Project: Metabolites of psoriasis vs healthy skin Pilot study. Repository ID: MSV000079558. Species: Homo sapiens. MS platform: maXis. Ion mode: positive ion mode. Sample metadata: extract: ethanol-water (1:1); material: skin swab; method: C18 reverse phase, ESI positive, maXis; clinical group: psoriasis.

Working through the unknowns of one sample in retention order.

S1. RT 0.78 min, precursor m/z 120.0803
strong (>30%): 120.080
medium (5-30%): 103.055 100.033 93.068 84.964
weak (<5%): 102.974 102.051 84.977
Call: The ion is C8H10N+. This scan alone may not settle the call.

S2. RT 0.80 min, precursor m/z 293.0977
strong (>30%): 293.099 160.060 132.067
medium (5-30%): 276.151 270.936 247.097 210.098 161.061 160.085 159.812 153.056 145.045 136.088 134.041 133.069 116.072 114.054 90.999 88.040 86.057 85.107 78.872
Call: [M+H]+ of C10H16N2O8; best candidate, uncertain: EDTA, O=C(O)CN(CCN(CC(=O)O)CC(=O)O)CC(=O)O. Class: Carboxylic acids and derivatives. Confidence 0.61.
Chance of each structure for C10H16N2O8 [M+H]+: EDTA, O=C(O)CN(CCN(CC(=O)O)CC(=O)O)CC(=O)O, p=61% | EDDS, O=C(O)CC(NCCNC(CC(=O)O)C(=O)O)C(=O)O, p=5% | O=COCN(CCN(CC(=O)O)CC(=O)O)COC=O, p=4% | something else, p=30%
Annotated peaks: 293.099 C10H17N2O8+ precursor | 210.098 C7H16NO6+ loss of C3HNO2 | 160.060 C6H10NO4+ loss of C4H7NO4 | 88.040 C3H6NO2+

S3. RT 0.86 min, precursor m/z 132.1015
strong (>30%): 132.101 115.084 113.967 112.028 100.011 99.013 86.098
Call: Tentative composition C6H14NO2+. This spectrum alone may not be enough to confirm it.

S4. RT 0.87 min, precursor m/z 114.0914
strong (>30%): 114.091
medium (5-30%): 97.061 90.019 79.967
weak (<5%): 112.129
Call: The ion is C6H12NO+.

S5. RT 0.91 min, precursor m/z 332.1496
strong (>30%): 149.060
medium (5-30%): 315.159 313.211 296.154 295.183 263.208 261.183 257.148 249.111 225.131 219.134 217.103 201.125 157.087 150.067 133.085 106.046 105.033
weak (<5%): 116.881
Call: Tentative composition C18H22NO5+. Some main peaks are unassigned, so the spectrum may be mixed.

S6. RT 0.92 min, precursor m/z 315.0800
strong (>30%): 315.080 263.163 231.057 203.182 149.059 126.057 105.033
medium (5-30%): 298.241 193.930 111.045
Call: The ion is C10H16N2NaO8+. This ion alone may not settle the call.

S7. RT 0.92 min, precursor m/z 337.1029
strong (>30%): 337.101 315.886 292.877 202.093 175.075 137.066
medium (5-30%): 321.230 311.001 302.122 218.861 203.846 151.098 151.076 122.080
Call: Low-mass fragments fit 151.098 C7H11N4+, 151.076 C9H11O2+, 122.080 C4H12NO3+.

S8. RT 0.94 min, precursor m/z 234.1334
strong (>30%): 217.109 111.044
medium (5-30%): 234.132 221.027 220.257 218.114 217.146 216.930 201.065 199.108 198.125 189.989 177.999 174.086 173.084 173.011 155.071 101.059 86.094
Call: The ion is C10H20NO5+.

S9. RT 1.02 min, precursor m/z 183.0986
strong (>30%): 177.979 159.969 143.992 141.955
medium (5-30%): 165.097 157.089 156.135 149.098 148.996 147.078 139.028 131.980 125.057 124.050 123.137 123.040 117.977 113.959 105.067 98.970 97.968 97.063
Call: Likely inorganic or metal-containing ion. This scan alone may not settle the call. Confidence 0.78.

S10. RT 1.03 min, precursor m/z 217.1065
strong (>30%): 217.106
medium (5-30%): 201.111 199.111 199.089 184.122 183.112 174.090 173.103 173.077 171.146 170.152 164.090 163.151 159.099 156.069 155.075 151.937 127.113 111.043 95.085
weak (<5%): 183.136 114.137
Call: Low-mass fragments fit 95.085 C7H11+.

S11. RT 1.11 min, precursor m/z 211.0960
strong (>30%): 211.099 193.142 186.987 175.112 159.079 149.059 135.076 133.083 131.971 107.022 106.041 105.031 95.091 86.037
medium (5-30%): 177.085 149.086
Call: Tentative composition C11H15O4+. This scan alone may not settle the call. Some main peaks are unassigned, so the spectrum may be mixed.

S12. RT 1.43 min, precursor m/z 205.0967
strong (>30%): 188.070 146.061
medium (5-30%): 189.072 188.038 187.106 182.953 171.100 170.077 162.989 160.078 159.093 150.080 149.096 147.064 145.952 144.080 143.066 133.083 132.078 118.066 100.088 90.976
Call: [M+H]+ of C11H12N2O2, probably Tryptophan, NC(Cc1c[nH]c2ccccc12)C(=O)O. This scan alone may not settle the call. Confidence 0.82.
Chance of each structure for C11H12N2O2 [M+H]+: Tryptophan, NC(Cc1c[nH]c2ccccc12)C(=O)O, p=82% | something else, p=18%
Annotated peaks: 188.070 C11H10NO2+ loss of NH3 | 149.096 C10H13O+ loss of CN2O | 146.061 C9H8NO+ loss of C2H5NO | 144.080 C10H10N+ loss of CH3NO2 | 118.066 C8H8N+ from *c1c[nH]c2ccccc12

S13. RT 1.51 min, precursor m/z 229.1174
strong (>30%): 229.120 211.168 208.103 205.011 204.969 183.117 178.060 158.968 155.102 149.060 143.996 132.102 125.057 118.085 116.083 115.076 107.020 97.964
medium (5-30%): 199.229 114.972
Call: Low-mass fragments fit 132.102 C6H14NO2+, 115.076 C6H11O2+.

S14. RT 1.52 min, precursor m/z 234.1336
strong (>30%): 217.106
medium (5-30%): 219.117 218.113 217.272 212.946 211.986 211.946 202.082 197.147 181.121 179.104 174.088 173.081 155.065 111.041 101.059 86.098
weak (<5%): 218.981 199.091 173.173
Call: The ion is C10H20NO5+.

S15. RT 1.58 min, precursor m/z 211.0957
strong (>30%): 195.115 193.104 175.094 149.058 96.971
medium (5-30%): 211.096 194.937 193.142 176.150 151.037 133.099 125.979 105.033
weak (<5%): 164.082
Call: Tentative composition C11H15O4+. This scan alone may not settle the call. Some main peaks are unassigned, so the spectrum may be mixed.

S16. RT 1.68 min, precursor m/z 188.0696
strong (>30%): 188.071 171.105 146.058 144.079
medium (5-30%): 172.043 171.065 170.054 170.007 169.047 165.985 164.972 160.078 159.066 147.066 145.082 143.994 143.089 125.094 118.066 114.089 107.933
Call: Precursor loses C2H2O to 146.058, CO2 to 144.079. Low-mass fragments fit 159.066 C8H7N4+, 118.066 C8H8N+.

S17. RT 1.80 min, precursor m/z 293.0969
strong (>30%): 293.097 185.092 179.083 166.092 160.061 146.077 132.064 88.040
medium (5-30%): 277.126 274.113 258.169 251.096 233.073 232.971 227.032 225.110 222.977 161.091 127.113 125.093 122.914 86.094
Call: Tentative composition C10H17N2O8+. This scan alone may not settle the call.

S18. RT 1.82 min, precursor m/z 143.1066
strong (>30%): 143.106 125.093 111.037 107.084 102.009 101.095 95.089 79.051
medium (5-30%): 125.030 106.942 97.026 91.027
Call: Likely formula C8H14O2 ([M+H]+, ion C8H15O2+). Some main peaks are unassigned, so the spectrum may be mixed.

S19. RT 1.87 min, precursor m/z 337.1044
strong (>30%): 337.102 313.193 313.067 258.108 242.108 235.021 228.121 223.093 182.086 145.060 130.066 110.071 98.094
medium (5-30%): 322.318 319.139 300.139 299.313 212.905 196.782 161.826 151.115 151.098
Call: Low-mass fragments fit 151.098 C7H11N4+, 145.060 C5H9N2O3+, 110.071 C5H8N3+.

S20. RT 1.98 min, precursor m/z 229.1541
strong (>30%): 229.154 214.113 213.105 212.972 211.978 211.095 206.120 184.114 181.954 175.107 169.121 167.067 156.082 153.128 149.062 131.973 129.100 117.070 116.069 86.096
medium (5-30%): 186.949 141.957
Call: Low-mass fragments fit 153.128 C10H17O+, 86.096 C5H12N+.

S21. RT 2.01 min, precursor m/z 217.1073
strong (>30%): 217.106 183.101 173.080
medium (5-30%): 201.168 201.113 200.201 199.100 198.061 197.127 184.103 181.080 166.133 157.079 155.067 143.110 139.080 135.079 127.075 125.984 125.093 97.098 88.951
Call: Tentative composition C10H17O5+. Some main peaks are unassigned, so the spectrum may be mixed.

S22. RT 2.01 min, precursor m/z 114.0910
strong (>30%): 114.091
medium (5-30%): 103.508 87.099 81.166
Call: The ion is C6H12NO+. This scan alone may not settle the call.
